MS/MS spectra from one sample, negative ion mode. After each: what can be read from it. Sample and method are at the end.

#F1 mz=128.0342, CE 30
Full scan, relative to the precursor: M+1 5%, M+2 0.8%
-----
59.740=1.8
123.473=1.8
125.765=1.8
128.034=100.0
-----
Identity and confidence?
Best ion formula, uncertain: C5H6NO3-. This scan alone may not settle the call. Retention 887 s.

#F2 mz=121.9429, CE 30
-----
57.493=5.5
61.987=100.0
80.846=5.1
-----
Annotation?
Reads as inorganic or metal-containing ion. This scan alone may not settle the call. Retention 888 s.

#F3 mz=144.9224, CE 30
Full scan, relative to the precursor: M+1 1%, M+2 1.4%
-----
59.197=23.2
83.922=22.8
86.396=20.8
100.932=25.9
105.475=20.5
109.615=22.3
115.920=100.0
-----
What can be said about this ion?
Reads as inorganic or metal-containing ion. This scan alone may not settle the call. Retention 889 s.

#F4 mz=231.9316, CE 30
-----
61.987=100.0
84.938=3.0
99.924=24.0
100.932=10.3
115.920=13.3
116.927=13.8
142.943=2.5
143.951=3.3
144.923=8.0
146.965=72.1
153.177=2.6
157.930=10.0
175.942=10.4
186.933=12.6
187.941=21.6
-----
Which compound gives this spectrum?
Reads as inorganic or metal-containing ion. Retention 891 s.

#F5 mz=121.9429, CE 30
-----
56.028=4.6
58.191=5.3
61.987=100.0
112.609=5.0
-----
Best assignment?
Reads as inorganic or metal-containing ion. This scan alone may not settle the call. Retention 891 s.

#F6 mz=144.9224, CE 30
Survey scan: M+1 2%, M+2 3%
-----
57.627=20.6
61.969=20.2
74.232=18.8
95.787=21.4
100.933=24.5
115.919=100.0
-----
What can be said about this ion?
Reads as inorganic or metal-containing ion. This scan alone may not settle the call. Retention 892 s.

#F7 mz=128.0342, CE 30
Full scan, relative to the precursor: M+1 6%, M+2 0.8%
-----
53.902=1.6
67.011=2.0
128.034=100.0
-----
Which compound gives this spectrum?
Composition C5H6NO3-; not identified further. This scan alone may not settle the call. Retention 893 s.

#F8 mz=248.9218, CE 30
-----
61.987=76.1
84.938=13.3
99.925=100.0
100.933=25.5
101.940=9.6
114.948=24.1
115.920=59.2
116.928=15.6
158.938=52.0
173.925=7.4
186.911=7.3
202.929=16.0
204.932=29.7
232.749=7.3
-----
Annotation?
Reads as inorganic or metal-containing ion. Retention 893 s.

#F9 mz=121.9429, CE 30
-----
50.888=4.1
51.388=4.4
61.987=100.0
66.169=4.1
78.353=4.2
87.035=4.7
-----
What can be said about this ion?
Reads as inorganic or metal-containing ion. This scan alone may not settle the call. Retention 895 s.

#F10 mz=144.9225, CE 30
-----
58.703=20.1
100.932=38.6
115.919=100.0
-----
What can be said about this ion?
Reads as inorganic or metal-containing ion. Retention 896 s.

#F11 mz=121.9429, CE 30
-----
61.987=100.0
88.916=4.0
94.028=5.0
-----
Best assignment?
Reads as inorganic or metal-containing ion. Retention 898 s.

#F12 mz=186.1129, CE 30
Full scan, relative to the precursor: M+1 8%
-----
97.065=1.8
115.920=2.3
125.096=73.5 C8H13O- loss of CH3NO2
128.035=1.9
139.871=1.5
142.123=5.4 C8H16NO- loss of CO2
186.113=100.0 C9H16NO3- precursor
-----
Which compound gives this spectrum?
Tentatively 9-amino-9-oxononanoic acid, NC(=O)CCCCCCCC(=O)O (C9H17NO3, [M-H]-). Likely class: Fatty Acyls. Retention 899 s.
Chance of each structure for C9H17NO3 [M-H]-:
  9-amino-9-oxononanoic acid, NC(=O)CCCCCCCC(=O)O (0.50)
  8-amino-2-methyl-8-oxooctanoic acid, CC(CCCCCC(N)=O)C(=O)O (0.04)
  other (0.46)

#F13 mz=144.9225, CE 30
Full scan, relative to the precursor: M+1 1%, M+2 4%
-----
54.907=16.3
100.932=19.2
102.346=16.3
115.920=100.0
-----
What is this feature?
Reads as inorganic or metal-containing ion. This scan alone may not settle the call. Retention 899 s.

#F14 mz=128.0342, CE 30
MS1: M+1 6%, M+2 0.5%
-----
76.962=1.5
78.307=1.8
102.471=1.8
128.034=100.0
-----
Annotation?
Best ion formula, uncertain: C5H6NO3-. This scan alone may not settle the call. Retention 899 s.

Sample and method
Organism: Arabidopsis thaliana
Mass spectrometer: Thermo Q Exactive HF hybrid Orbitrap
Preparation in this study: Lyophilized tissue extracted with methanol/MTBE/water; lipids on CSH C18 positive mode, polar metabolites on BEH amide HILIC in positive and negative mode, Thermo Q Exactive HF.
Method: HILIC amide, negative mode
Material: plant tissue
Project: Arabidopsis Nit1 knockout metabolomics
Repository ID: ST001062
